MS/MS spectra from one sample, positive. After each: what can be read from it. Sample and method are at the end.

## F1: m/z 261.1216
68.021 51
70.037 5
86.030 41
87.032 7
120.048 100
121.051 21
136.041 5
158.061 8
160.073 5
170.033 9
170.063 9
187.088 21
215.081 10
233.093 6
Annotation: The ion is C14H17N2O3+. A better scan would help confirm this. Much of the strong signal is not assigned to this ion. RT = 61 s

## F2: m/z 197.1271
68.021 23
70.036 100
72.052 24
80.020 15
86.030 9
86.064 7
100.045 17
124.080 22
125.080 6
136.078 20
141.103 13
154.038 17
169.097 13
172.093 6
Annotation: The ion is C10H17N2O2+. A better scan would help confirm this. Much of the strong signal is not assigned to this ion. RT = 61 s

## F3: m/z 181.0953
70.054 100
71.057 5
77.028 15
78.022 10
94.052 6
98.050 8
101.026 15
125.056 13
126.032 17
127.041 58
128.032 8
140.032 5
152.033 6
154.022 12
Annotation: The ion is C9H13N2O2+. A better scan would help confirm this. Much of the strong signal is not assigned to this ion. RT = 64 s

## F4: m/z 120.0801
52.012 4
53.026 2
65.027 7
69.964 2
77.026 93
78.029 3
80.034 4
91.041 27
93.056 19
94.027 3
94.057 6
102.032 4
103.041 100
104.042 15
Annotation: Tentative composition C8H10N+. A better scan would help confirm this. RT = 65 s

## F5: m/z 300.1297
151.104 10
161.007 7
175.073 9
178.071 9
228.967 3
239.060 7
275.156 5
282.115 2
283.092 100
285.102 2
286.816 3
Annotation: Candidate ion formulas, none certain: C14H17F3N3O+ (65% of fragment height). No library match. RT = 66 s

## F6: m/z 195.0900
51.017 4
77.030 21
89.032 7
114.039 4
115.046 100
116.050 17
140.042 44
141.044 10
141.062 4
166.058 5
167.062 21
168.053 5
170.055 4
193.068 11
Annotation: Tentative composition C13H11N2+. A better scan would help confirm this. Much of the strong signal is not assigned to this ion. RT = 68 s

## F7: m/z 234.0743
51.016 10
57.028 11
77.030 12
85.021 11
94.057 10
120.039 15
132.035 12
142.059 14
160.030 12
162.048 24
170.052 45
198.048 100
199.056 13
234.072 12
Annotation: The ion is C12H12NO4+. A better scan would help confirm this. Much of the strong signal is not assigned to this ion. RT = 70 s

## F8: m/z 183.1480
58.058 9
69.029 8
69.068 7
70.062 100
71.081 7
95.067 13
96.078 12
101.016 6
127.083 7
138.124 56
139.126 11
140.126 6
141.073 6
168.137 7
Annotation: Tentative composition C10H19N2O+. A better scan would help confirm this. Much of the strong signal is not assigned to this ion. RT = 72 s

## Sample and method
Species: Antarctic bacteria
Acquired on: Agilent QTOF
Treatment: untreated control
Medium: YEME
Dataset: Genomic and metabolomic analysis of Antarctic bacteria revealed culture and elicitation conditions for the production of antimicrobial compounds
